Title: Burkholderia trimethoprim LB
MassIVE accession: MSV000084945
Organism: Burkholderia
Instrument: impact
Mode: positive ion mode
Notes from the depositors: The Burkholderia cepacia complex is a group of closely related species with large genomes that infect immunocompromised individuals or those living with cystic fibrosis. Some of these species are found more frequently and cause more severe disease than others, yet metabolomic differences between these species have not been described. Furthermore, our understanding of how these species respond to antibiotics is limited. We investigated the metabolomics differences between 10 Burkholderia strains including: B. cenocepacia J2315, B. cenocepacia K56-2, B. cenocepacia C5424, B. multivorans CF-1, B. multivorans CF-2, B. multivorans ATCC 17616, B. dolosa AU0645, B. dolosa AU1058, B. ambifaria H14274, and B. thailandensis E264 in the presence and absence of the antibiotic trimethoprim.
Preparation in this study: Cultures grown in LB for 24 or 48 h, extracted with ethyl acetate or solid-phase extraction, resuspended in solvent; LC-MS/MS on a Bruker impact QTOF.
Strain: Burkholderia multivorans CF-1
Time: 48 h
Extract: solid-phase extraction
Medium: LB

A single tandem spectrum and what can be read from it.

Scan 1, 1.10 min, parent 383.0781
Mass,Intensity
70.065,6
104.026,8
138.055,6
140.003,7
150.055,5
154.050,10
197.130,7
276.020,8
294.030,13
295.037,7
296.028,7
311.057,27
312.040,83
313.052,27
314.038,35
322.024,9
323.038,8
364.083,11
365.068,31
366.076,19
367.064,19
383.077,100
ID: Tentatively Bactobolin, CC(N)C(=O)NC1C2C(=C(O)CC(O)C2O)C(=O)OC1(C)C(Cl)Cl (C14H20Cl2N2O6, [M+H]+).
Assigned peaks: 383.077: precursor; 366.076: C14H20Cl2N2O5+•; 365.068: C14H19Cl2N2O5+; 322.024: C12H14Cl2NO5+; 312.040: C11H16Cl2NO5+; 294.030: C11H14Cl2NO4+; 276.020: C11H12Cl2NO3+; 154.050: C7H8NO3+; 150.055: C8H8NO2+; 140.003: C4H8Cl2N+; 138.055: C7H8NO2+; 104.026: C4H7ClN+; 70.065: C4H8N+
Possible structures for C14H20Cl2N2O6 [M+H]+ (probability): Bactobolin, CC(N)C(=O)NC1C2C(=C(O)CC(O)C2O)C(=O)OC1(C)C(Cl)Cl (0.65); CC(N)C(=O)NC1C2C(=O)C(=O)C(O)C(O)C2COC1(C)C(Cl)Cl (0.03); not listed (0.32)
